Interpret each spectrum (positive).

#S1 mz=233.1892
• (58.0508 2)
• (67.0548 2)
• (81.0705 3)
• (107.0854 2)
• (111.0445 2)
• (113.9386 2)
• (121.0645 100) "C8H9O+"
• (121.1013 9) "C9H13+"
• (122.0686 2)
• (135.1171 5) "C10H15+ (loss of C6H10O)"
• (155.0704 4)
• (173.0807 12)
• (217.1074 13)
Identity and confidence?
Best ion formula, uncertain: C16H25O+. tR 10.3 min.

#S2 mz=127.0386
• (55.0550 8) "C4H7+ (loss of C2O3)"
• (56.0035 4)
• (67.0550 5)
• (69.0340 36) "C4H5O+ (loss of C2H2O2)"
• (71.0495 11) "C4H7O+ (loss of C2O2)"
• (72.9150 6)
• (81.0340 41) "C5H5O+ (loss of CH2O2)"
• (81.0702 47)
• (82.0656 57)
• (83.0861 9)
• (85.0651 8)
• (90.0207 6)
• (104.9037 5)
• (109.0284 100) "C6H5O2+ (loss of H2O)"
• (109.0650 12)
• (109.1014 33)
• (113.9351 5)
• (127.0388 44) "C6H7O3+ (precursor)"
What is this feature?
The ion is C6H7O3+. A better scan would help confirm this. tR 10.2 min.

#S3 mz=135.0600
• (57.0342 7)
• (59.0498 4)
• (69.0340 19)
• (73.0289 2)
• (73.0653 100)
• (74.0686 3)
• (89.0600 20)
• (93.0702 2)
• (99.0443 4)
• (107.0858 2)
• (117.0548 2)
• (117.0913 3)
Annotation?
Low-mass fragments fit 73.0653 C4H9O+. tR 10.6 min.

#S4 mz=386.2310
• (57.0704 4) "C4H9+"
• (69.0703 11) "C5H9+"
• (83.0858 4) "C6H11+"
• (95.0860 4)
• (100.0393 11) "C4H6NO2+"
• (107.0491 100) "C7H7O+"
• (107.0854 4)
• (108.0526 4)
• (109.1012 3)
• (126.0187 5) "C5H4NO3+"
• (130.0497 3)
• (135.1169 3)
• (156.0649 20) "C7H10NO3+"
• (156.9577 3)
• (163.1477 16) "C12H19+"
• (168.0653 11) "C8H10NO3+"
• (178.0861 4)
• (183.0200 30)
• (192.1007 27)
• (196.0958 3)
• (206.0804 47) "C11H12NO3+"
• (218.0797 4)
• (225.0677 5)
• (232.0953 4)
• (239.0824 65)
• (240.0861 4)
• (246.1113 3)
• (250.0704 19)
• (262.1071 5) "C14H16NO4+"
• (262.1795 12) "C16H24NO2+"
• (274.1069 4) "C15H16NO4+"
• (280.1888 4)
• (284.1274 4)
• (298.1432 15) "C18H20NO3+ (loss of C5H12O)"
• (300.1585 4)
• (368.2190 13)
What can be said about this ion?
Likely formula C23H31NO4 ([M+H]+, ion C23H32NO4+). tR 10.0 min.

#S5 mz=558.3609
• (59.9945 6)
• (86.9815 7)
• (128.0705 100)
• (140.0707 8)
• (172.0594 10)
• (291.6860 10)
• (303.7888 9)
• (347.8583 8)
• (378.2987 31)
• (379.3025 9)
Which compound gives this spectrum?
Neutral losses: C6H12O6 to 378.2987. Low-mass fragments fit 140.0707 C7H10NO2+, 128.0705 C6H10NO2+. tR 10.8 min.

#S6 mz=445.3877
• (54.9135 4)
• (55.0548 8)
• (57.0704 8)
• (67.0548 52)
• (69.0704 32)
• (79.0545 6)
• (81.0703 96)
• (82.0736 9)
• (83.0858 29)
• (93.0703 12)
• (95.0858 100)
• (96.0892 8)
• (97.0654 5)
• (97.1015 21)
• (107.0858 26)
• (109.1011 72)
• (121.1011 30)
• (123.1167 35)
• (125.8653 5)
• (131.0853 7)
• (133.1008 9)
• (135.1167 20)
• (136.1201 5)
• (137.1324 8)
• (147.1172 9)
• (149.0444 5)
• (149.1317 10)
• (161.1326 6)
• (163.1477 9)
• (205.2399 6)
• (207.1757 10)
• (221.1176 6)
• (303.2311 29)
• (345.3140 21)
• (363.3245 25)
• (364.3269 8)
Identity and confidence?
Formula candidates: C26H53O5+ (92% of fragment height); C27H49N4O+ (97% of fragment height). If right, neutral C26H52O5, [M+H]+. Under C26H53O5+: main product ions: 363.3245 C24H43O2+, 345.3140 C24H41O+, 163.1477 C12H19+, 161.1326 C12H17+, 149.1317 C11H17+, 149.0444 C5H9O5+, 147.1172 C11H15+, 137.1324 C10H17+, 135.1167 C10H15+, 133.1008 C10H13+, 131.0853 C10H11+, 123.1167 C9H15+, 121.1011 C9H13+, 109.1011 C8H13+, 107.0858 C8H11+, 97.1015 C7H13+, 97.0654 C6H9O+, 95.0858 C7H11+, 93.0703 C7H9+, 83.0858 C6H11+, 81.0703 C6H9+, 79.0545 C6H7+, 69.0704 C5H9+, 67.0548 C5H7+, 57.0704 C4H9+, 55.0548 C4H7+. tR 10.6 min.

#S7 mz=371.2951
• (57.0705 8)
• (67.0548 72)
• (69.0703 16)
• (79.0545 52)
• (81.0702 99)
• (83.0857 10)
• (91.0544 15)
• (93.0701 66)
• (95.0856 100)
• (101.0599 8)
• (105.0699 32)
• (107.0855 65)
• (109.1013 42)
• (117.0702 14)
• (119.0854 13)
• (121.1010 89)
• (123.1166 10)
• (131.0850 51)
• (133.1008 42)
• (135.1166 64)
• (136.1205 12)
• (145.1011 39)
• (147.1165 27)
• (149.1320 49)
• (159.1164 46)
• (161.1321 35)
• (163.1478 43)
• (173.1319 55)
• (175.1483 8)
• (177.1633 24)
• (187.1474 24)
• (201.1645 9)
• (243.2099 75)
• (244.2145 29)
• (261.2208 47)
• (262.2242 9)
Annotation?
Low-mass fragments fit 173.1319 C13H17+, 163.1478 C12H19+, 161.1321 C12H17+, 159.1164 C12H15+, 149.1320 C11H17+, 147.1165 C11H15+, 145.1011 C11H13+, 135.1166 C10H15+, 133.1008 C10H13+, 131.0850 C10H11+, 123.1166 C9H15+, 121.1010 C9H13+, 119.0854 C9H11+, 117.0702 C9H9+, 109.1013 C8H13+, 107.0855 C8H11+, 105.0699 C8H9+, 101.0599 C5H9O2+, 95.0856 C7H11+, 93.0701 C7H9+, 91.0544 C7H7+, 83.0857 C6H11+, 81.0702 C6H9+, 79.0545 C6H7+, 69.0703 C5H9+, 67.0548 C5H7+, 57.0705 C4H9+. Commonly read as 91.0544 (benzyl or tropylium), though other structures fit. tR 10.4 min.

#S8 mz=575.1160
• (54.0320 4)
• (79.9244 5)
• (96.8824 5)
• (113.9192 5)
• (128.0705 9)
• (136.9689 5)
• (149.0227 8) "C8H5O3+"
• (247.0600 7) "C13H11O5+"
• (259.0596 100) "C14H11O5+"
• (260.0641 9)
• (269.0443 10) "C15H9O5+"
• (270.0524 51) "C15H10O5+•"
• (288.0625 26) "C15H12O6+•"
• (289.0708 51) "C15H13O6+"
• (471.1202 7)
• (497.0859 28) "C28H17O9+ (loss of C2H6O3)"
• (515.0955 14) "C28H19O10+ (loss of C2H4O2)"
• (544.2314 8)
Annotation?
Best ion formula, uncertain: C30H23O12+. tR 10.6 min.

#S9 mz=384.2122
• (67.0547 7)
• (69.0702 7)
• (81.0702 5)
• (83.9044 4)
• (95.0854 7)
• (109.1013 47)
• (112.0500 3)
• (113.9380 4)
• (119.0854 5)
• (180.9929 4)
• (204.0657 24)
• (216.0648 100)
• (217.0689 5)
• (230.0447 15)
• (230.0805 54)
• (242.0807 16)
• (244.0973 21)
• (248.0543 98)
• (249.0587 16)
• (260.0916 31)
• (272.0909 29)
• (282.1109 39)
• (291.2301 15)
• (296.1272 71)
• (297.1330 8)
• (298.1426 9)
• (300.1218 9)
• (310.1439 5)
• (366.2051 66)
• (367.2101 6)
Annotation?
Low-mass fragments fit 119.0854 C9H11+, 109.1013 C8H13+, 95.0854 C7H11+, 81.0702 C6H9+, 69.0702 C5H9+, 67.0547 C5H7+. tR 10.4 min.

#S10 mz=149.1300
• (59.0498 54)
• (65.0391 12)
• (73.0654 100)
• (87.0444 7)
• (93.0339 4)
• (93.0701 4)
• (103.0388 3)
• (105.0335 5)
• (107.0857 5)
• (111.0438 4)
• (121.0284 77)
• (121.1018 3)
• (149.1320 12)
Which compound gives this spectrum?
Low-mass fragments fit 73.0654 C4H9O+. tR 10.6 min.

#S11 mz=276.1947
• (67.0547 3) "C5H7+"
• (69.0705 11) "C5H9+"
• (79.0545 5) "C6H7+"
• (81.0704 6) "C6H9+"
• (87.0079 2)
• (93.0702 8) "C7H9+"
• (95.0492 4) "C6H7O+"
• (95.0859 6) "C7H11+"
• (97.1012 1)
• (105.0183 4)
• (105.0701 4) "C8H9+"
• (107.0856 8) "C8H11+"
• (109.1011 2)
• (111.0077 2)
• (115.0391 12)
• (121.1011 4) "C9H13+"
• (124.0391 58) "C6H6NO2+"
• (125.0427 2)
• (129.0180 10)
• (133.0495 8)
• (135.1166 4) "C10H15+"
• (138.0548 12) "C7H8NO2+"
• (139.0021 4)
• (147.1163 4) "C11H15+"
• (152.0700 9) "C8H10NO2+"
• (157.0126 2)
• (157.0492 60)
• (164.0698 1)
• (166.0857 22) "C9H12NO2+"
• (178.0857 4) "C10H12NO2+ (loss of C7H14)"
• (180.1013 2)
• (192.1014 17) "C11H14NO2+ (loss of C6H12)"
• (206.1168 3) "C12H16NO2+ (loss of C5H10)"
• (235.1686 5) "C15H23O2+ (loss of C2H3N)"
• (258.1881 1)
• (276.1951 100) "C17H26NO2+ (precursor)"
Annotation?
Best ion formula, uncertain: C17H26NO2+. Another ion of the same compound would help confirm this. tR 10.1 min.

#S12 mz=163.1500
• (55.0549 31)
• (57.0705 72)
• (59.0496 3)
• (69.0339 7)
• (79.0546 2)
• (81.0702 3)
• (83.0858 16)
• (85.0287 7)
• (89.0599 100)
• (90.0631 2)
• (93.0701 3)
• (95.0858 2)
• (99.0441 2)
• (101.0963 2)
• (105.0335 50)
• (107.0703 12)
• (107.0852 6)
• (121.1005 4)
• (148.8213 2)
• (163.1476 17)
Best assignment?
Low-mass fragments fit 83.0858 C6H11+, 57.0705 C4H9+, 55.0549 C4H7+. tR 10.6 min.

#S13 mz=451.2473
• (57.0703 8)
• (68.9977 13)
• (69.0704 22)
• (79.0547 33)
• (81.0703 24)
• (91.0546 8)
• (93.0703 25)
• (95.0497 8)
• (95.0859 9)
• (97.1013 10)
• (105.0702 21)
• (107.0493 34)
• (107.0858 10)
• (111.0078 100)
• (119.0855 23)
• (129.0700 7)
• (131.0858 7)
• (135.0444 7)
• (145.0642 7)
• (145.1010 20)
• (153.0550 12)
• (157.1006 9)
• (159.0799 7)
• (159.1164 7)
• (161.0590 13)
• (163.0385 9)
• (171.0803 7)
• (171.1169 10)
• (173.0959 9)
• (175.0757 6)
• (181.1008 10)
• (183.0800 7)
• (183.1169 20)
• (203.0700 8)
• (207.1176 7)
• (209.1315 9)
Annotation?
Low-mass fragments fit 171.1169 C13H15+, 159.1164 C12H15+, 157.1006 C12H13+, 153.0550 C8H9O3+, 145.1010 C11H13+, 131.0858 C10H11+, 129.0700 C10H9+, 119.0855 C9H11+, 111.0078 C5H3O3+, 107.0858 C8H11+, 107.0493 C7H7O+, 105.0702 C8H9+, 97.1013 C7H13+, 95.0859 C7H11+, 95.0497 C6H7O+, 93.0703 C7H9+, 91.0546 C7H7+, 81.0703 C6H9+, 79.0547 C6H7+, 69.0704 C5H9+, 57.0703 C4H9+. Formula candidates: C28H35O5+ (100% of fragment height). tR 10.7 min.

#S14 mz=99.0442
• (55.0549 4) "C4H7+ (loss of CO2)"
• (69.0340 100) "C4H5O+ (loss of CH2O)"
• (71.0494 6) "C4H7O+ (loss of CO)"
• (81.0704 9)
• (83.0856 5)
• (99.0442 62) "C5H7O2+ (precursor)"
Annotation?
Best ion formula, uncertain: C5H7O2+. tR 10.6 min.

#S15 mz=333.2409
• (55.0547 5) "C4H7+"
• (57.0705 15) "C4H9+"
• (68.0705 6)
• (69.0704 60) "C5H9+"
• (83.0862 9) "C6H11+"
• (89.0596 8)
• (93.0701 26) "C7H9+"
• (95.0858 27) "C7H11+"
• (107.0859 26) "C8H11+"
• (109.1011 12) "C8H13+"
• (121.1013 15) "C9H13+"
• (135.1165 9) "C10H15+"
• (145.1004 7) "C11H13+"
• (147.1163 5) "C11H15+"
• (149.1323 100) "C11H17+"
• (163.1484 8) "C12H19+"
• (173.0959 8) "C12H13O+"
• (185.1321 7) "C14H17+"
• (191.1067 23) "C12H15O2+"
• (209.0441 8)
• (219.2114 7) "C16H27+"
What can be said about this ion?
Likely formula C21H32O3 ([M+H]+, ion C21H33O3+). tR 10.8 min.
Ranked candidates for C21H32O3 [M+H]+: 0.33 Demethylincisterol A3, CC(C)C(C)C=CC(C)C1CCC2C3=CC(=O)OC3(O)CCC21C; 0.12 Camphosterol A, CC(C=CC(C)C1CCC2C3=CC(=O)OC3CCC21C)C(C)CO; 0.05 Fusariumin C, CCC(C)C(C)C=CC(C)C1CCC2=C(C(=O)O)C(=O)CCC21C; 0.05 Fusosteride A, CC(C)C(C)C=CC(C)C1CCC2=C(CC(=O)O)C(=O)CCC21C; 0.45 something else

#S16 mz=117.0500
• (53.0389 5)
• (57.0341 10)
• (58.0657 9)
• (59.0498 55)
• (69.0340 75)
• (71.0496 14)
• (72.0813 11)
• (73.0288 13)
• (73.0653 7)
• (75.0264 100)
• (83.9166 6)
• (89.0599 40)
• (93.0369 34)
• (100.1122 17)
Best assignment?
Low-mass fragments fit 58.0657 C3H8N+, 53.0389 C4H5+. tR 10.6 min.

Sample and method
Organisms in the study include: Bacteria, Fungi
MS platform: Q Exactive Plus
Sample: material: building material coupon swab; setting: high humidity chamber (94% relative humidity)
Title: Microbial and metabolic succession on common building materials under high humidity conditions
